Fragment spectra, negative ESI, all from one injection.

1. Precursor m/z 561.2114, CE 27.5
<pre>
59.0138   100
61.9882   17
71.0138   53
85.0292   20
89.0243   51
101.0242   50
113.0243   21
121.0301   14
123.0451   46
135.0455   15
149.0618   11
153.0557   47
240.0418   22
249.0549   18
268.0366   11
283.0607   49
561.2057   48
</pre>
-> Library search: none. No formula scored well. Small ions: 153.0557 C8H9O3-, 123.0451 C7H7O2-, 113.0243 C5H5O3-, 101.0242 C4H5O3-, 89.0243 C3H5O3-, 85.0292 C4H5O2-, 71.0138 C3H3O2-, 59.0138 C2H3O2-.

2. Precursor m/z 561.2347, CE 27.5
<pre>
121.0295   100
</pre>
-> Ion C29H37O11-, likely [M-H]- of C29H38O11; structure open.
Annotated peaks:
  121.0295: C7H5O2-

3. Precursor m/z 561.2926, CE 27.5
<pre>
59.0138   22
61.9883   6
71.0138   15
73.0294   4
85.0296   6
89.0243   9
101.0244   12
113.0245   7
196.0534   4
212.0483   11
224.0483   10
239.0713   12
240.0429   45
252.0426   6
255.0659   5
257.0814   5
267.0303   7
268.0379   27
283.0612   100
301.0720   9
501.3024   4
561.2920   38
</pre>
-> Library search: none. Ranked ion formulas (unconfirmed): C27H45O12- 0.62. If C27H45O12-: fragment formulas: 301.0720 C16H13O6-, 283.0612 C16H11O5-, 257.0814 C15H13O4-, 255.0659 C15H11O4-, 239.0713 C15H11O3-, 113.0245 C5H5O3-, 101.0244 C4H5O3-, 89.0243 C3H5O3-, 85.0296 C4H5O2-, 73.0294 C3H5O2-, 71.0138 C3H3O2-, 59.0138 C2H3O2-.

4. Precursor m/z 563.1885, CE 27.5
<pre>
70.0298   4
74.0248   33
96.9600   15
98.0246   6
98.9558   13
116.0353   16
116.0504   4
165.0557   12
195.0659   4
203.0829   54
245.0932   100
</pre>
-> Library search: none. No formula scored well. Small ions: 116.0353 C4H6NO3-, 98.0246 C4H4NO2-, 74.0248 C2H4NO2-.

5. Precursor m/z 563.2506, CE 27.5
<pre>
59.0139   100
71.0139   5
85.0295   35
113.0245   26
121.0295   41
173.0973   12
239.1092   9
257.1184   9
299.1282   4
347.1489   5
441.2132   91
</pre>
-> Best ion formula, uncertain: C29H39O11-.
Annotated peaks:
  441.2132: C22H33O9-
  299.1282: C18H19O4-
  257.1184: C16H17O3-
  173.0973: C12H13O-
  121.0295: C7H5O2-
  113.0245: C5H5O3-
  85.0295: C4H5O2-
  71.0139: C3H3O2-
  59.0139: C2H3O2-

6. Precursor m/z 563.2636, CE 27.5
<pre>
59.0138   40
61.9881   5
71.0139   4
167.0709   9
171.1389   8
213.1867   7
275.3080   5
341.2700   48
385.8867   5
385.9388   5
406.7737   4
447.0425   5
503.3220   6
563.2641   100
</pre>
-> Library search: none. No formula scored well. Small ions: 171.1389 C10H19O2-, 71.0139 C3H3O2-, 59.0138 C2H3O2-.

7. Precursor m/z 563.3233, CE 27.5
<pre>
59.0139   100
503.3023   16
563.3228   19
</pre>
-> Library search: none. No formula scored well. Mass differences fit C2H4O2 to 503.3023. Small ions: 59.0139 C2H3O2-.

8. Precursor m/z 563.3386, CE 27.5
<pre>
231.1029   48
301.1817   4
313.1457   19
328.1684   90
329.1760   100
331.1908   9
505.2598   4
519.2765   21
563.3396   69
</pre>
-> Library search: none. Ranked ion formulas (unconfirmed): C35H47O6- 0.81. If right, neutral C35H48O6, [M-H]-. If C35H47O6-: peaks explained: 519.2765 C32H39O6-, 505.2598 C31H37O6-, 331.1908 C20H27O4-, 329.1760 C20H25O4-, 313.1457 C19H21O4-, 301.1817 C19H25O3-, 231.1029 C14H15O3-.

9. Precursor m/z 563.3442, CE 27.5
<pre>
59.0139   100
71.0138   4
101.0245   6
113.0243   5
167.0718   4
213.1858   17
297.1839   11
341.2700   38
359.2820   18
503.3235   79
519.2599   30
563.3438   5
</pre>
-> Best ion formula, uncertain: C28H51O11-.
Annotated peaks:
  563.3438: C28H51O11- precursor
  503.3235: C26H47O9-
  341.2700: C20H37O4-
  213.1858: C13H25O2-
  167.0718: C9H11O3-
  113.0243: C5H5O3-
  101.0245: C4H5O3-
  71.0138: C3H3O2-
  59.0139: C2H3O2-

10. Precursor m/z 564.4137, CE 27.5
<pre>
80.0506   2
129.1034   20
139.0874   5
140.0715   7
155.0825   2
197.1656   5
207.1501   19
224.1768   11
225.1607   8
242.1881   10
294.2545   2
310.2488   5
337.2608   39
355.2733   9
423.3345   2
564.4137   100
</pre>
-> [M-H]- of C30H55N5O5; a weak lead is Viscumamide, CCC(C)C1NC(=O)C(CC(C)C)NC(=O)C(C(C)CC)NC(=O)C(CC(C)C)NC(=O)C(CC(C)C)NC1=O or something close to it. Class: Carboxylic acids and derivatives.
Chance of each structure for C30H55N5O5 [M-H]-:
  Viscumamide, CCC(C)C1NC(=O)C(CC(C)C)NC(=O)C(C(C)CC)NC(=O)C(CC(C)C)NC(=O)C(CC(C)C)NC1=O, p=26%
  CC(C)CC1NC(=O)C(CC(C)C)NC(=O)C(CC(C)C)NC(=O)C(CC(C)C)NC(=O)C(CC(C)C)NC1=O, p=15%
  Cyclo-(L-Ile-Leu-Leu-Leu-Leu), CCC(C)C1NC(=O)C(CC(C)C)NC(=O)C(CC(C)C)NC(=O)C(CC(C)C)NC(=O)C(CC(C)C)NC1=O, p=15%
  Clavatustide C, CCC(C)C1NC(=O)C(CC(C)C)NC(=O)C(CC(C)C)NC(=O)C(CC(C)C)NC(=O)C(C(C)CC)NC1=O, p=11%
  CCC(C)C1NC(=O)C(CC(C)C)NC(=O)C(C(C)CC)NC(=O)C(C(C)CC)NC(=O)C(CC(C)C)NC1=O (in silico), p=5%
  not listed, p=28%
Annotated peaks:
  564.4137: C30H54N5O5- precursor
  423.3345: C23H43N4O3-
  337.2608: C18H33N4O2-
  294.2545: C17H32N3O-
  242.1881: C12H24N3O2-
  225.1607: C12H21N2O2-
  224.1768: C12H22N3O-
  207.1501: C12H19N2O-
  197.1656: C11H21N2O-
  155.0825: C7H11N2O2-
  140.0715: C7H10NO2-
  139.0874: C7H11N2O-
  129.1034: C6H13N2O-
  80.0506: C5H6N-

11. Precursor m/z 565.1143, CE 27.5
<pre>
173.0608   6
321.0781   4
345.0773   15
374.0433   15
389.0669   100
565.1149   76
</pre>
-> [M-H]- of C32H22O10; a weak lead is 4',4'''-Di-O-methylcupressuflavone, COc1ccc(-c2cc(=O)c3c(O)cc(O)c(-c4c(O)cc(O)c5c(=O)cc(-c6ccc(OC)cc6)oc45)c3o2)cc1 or something close to it. Class: Flavonoids.
Chance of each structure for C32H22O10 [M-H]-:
  4',4'''-Di-O-methylcupressuflavone, COc1ccc(-c2cc(=O)c3c(O)cc(O)c(-c4c(O)cc(O)c5c(=O)cc(-c6ccc(OC)cc6)oc45)c3o2)cc1, p=6%
  putraflavone, COc1ccc(-c2cc(=O)c3c(O)cc(O)c(-c4cc(-c5cc(=O)c6c(O)cc(OC)cc6o5)ccc4O)c3o2)cc1, p=5%
  COc1ccc(-c2cc(=O)c3c(O)c(-c4c(O)cc(O)c5c(=O)cc(-c6ccc(OC)cc6)oc45)c(O)cc3o2)cc1, p=4%
  not listed, p=85%
Annotated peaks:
  565.1149: C32H21O10- precursor
  389.0669: C22H13O7-
  345.0773: C21H13O5-
  321.0781: C19H13O5-
  173.0608: C11H9O2-

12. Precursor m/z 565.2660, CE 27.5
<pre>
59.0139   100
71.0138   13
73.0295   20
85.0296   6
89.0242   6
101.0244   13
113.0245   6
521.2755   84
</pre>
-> Ion C29H41O11-, likely [M-H]- of C29H42O11; structure open.
Chance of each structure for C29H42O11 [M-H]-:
  C=C1CCC2C(C)(COC3OC(COC(=O)CC(=O)O)C(O)C(O)C3O)CCCC2(C)C1CCC1=CCOC1=O, p=15%
  not listed, p=85%
Annotated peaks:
  521.2755: C28H41O9-
  113.0245: C5H5O3-
  101.0244: C4H5O3-
  89.0242: C3H5O3-
  85.0296: C4H5O2-
  73.0295: C3H5O2-
  71.0138: C3H3O2-
  59.0139: C2H3O2-

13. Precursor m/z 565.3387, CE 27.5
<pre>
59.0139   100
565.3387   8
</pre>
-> Best ion formula, uncertain: C31H49O9-.
Annotated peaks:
  565.3387: C31H49O9- precursor
  59.0139: C2H3O2-

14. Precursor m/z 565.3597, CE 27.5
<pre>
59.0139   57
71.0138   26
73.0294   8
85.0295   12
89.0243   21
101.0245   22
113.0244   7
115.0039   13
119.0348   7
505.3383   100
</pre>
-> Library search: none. Ranked ion formulas (unconfirmed): C28H53O11- 0.89. If C28H53O11-: fragments: 505.3383 C26H49O9-, 119.0348 C4H7O4-, 115.0039 C4H3O4-, 113.0244 C5H5O3-, 101.0245 C4H5O3-, 89.0243 C3H5O3-, 85.0295 C4H5O2-, 73.0294 C3H5O2-, 71.0138 C3H3O2-, 59.0139 C2H3O2-. Mass differences fit C2H4O2 to 505.3383.

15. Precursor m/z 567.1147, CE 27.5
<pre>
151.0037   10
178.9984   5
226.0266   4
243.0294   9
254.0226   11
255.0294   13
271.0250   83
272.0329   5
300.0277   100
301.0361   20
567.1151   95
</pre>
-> [M-H]- of C28H24O13; a weak lead is O=C(OC1C(Oc2c(-c3ccc(O)c(O)c3)oc3cc(O)cc(O)c3c2=O)OC(CO)C(O)C1O)c1ccccc1 or something close to it. Class: Flavonoids.
Chance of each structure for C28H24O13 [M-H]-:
  O=C(OCC1OC(Oc2c(-c3ccc(O)c(O)c3)oc3cc(O)cc(O)c3c2=O)C(O)C(O)C1O)c1ccccc1, p=30%
  O=C(OC1C(Oc2c(-c3ccc(O)c(O)c3)oc3cc(O)cc(O)c3c2=O)OC(CO)C(O)C1O)c1ccccc1, p=11%
  O=C(OC1C(CO)OC(Oc2c(-c3ccc(O)c(O)c3)oc3cc(O)cc(O)c3c2=O)C(O)C1O)c1ccccc1 (in silico), p=3%
  not listed, p=56%
Annotated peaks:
  567.1151: C28H23O13- precursor
  301.0361: C15H9O7-
  300.0277: C15H8O7-•
  243.0294: C13H7O5-

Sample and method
Source given for the study: Taxus wallichiana var. chinensis
Acquired on: Q Exactive
Data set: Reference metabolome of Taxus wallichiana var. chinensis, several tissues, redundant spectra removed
